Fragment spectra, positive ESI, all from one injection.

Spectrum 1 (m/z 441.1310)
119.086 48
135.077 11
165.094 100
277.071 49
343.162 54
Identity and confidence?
Fragments with one fitting formula: 119.086 C9H11+. Ranked ion formulas (unconfirmed): C19H25N2O8S+, score 0.17. Eluted at 0.6 min.

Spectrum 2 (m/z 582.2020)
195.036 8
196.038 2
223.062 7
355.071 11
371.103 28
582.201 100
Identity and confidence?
Reads as siloxane background ion. Eluted at 3.1 min.

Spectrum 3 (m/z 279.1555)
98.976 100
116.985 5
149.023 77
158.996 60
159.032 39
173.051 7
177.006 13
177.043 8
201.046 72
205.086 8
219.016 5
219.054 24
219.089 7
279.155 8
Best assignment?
Likely calcium adduct ion: CaC10H27N2O4+. Eluted at 12.9 min.

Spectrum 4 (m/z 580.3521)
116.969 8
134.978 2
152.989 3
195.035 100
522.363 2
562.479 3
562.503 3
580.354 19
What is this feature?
Ranked ion formulas (unconfirmed): C28H56NO7P2+, score 0.34. Eluted at 3.5 min.

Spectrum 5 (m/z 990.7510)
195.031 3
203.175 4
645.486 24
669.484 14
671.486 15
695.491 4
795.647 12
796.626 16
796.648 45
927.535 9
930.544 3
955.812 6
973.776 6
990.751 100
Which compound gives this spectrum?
Tentative composition C65H100NO6+. Eluted at 9.7 min.
Peak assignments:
m/z 990.751 C65H100NO6+ precursor
m/z 796.648 C50H86NO6+
m/z 796.626 C53H82NO4+
m/z 671.486 C48H63O2+
m/z 645.486 C43H65O4+

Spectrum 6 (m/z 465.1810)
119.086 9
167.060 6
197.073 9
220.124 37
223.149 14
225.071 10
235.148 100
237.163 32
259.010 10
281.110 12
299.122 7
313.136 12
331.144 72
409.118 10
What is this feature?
Fragments with one fitting formula: 119.086 C9H11+. Eluted at 2.0 min.

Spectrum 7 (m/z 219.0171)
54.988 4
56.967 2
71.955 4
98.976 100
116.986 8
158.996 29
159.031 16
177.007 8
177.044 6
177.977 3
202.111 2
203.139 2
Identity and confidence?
Reads as metal adduct ion. Eluted at 19.7 min.

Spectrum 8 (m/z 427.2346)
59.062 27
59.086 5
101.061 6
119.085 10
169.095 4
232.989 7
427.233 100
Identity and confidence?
Fragments with one fitting formula: 119.085 C9H11+, 101.061 C5H9O2+, 59.086 C4H11+. Eluted at 1.2 min.

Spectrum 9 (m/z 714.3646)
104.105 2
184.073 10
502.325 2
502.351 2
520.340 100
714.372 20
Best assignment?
Ranked ion formulas (unconfirmed): C42H52NO9+, score 0.09; C33H57NNaO14+, score 0.09. Eluted at 1.4 min.

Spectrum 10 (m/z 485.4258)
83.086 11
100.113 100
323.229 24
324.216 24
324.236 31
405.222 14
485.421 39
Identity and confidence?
Fragments with one fitting formula: 100.113 C6H14N+, 83.086 C6H11+. Eluted at 3.5 min.

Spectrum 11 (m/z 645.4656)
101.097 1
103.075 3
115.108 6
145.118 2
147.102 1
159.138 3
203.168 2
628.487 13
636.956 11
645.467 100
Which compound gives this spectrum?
Fragments with one fitting formula: 147.102 C7H15O3+, 101.097 C6H13O+. Eluted at 1.2 min.

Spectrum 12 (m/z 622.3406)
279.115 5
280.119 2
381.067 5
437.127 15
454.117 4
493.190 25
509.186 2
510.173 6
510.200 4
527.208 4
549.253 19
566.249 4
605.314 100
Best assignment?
Tentatively Bis (2,4-di-tert-butylphenyl) pentaerythritol diphosphite, CC(C)(C)c1ccc(OP2OCC3(CO2)COP(Oc2ccc(C(C)(C)C)cc2C(C)(C)C)OC3)c(C(C)(C)C)c1 (C33H50O6P2, [M+NH4]+). Eluted at 5.2 min.
Chance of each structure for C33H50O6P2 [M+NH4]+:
Bis (2,4-di-tert-butylphenyl) pentaerythritol diphosphite, CC(C)(C)c1ccc(OP2OCC3(CO2)COP(Oc2ccc(C(C)(C)C)cc2C(C)(C)C)OC3)c(C(C)(C)C)c1 69%
other 31%
Peak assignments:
m/z 605.314 C33H51O6P2+
m/z 549.253 C29H43O6P2+
m/z 493.190 C25H35O6P2+
m/z 437.127 C21H27O6P2+
m/z 381.067 C17H19O6P2+
m/z 279.115 C15H20O3P+

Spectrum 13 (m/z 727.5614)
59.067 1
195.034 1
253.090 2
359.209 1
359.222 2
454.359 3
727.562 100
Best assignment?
Tentative composition C47H76NaO4+. Another ion of the same compound would help confirm this. Eluted at 8.9 min.

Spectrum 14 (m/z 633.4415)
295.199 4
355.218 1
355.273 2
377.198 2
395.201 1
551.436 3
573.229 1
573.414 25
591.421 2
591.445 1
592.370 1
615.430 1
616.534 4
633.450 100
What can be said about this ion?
No annotation. Eluted at 2.3 min.

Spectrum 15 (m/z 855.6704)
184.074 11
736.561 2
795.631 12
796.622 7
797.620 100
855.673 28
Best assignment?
Tentative composition C49H93NO8P+. The selected precursor is its M+1 isotope peak. Eluted at 7.6 min.

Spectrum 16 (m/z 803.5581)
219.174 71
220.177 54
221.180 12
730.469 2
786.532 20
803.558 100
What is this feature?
Tentatively Irganox 3114, CC(C)(C)c1cc(Cn2c(=O)n(Cc3cc(C(C)(C)C)c(O)c(C(C)(C)C)c3)c(=O)n(Cc3cc(C(C)(C)C)c(O)c(C(C)(C)C)c3)c2=O)cc(C(C)(C)C)c1O (C48H69N3O6, [M+NH4]+). The selected precursor is its M+2 isotope peak. Eluted at 5.8 min.

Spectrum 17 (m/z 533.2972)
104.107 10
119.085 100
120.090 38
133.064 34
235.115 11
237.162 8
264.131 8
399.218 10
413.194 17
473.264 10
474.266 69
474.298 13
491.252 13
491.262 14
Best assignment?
Mass differences fit C3H6 to 491.252. Fragments with one fitting formula: 119.085 C9H11+, 104.107 C5H14NO+. Eluted at 2.3 min.

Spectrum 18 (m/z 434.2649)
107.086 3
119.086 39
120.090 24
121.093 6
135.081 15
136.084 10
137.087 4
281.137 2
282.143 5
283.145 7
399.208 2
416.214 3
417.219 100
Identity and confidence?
Fragments with one fitting formula: 135.081 C9H11O+, 119.086 C9H11+. Eluted at 0.7 min.

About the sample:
Run type: pooled QC
Method: positive mode
Data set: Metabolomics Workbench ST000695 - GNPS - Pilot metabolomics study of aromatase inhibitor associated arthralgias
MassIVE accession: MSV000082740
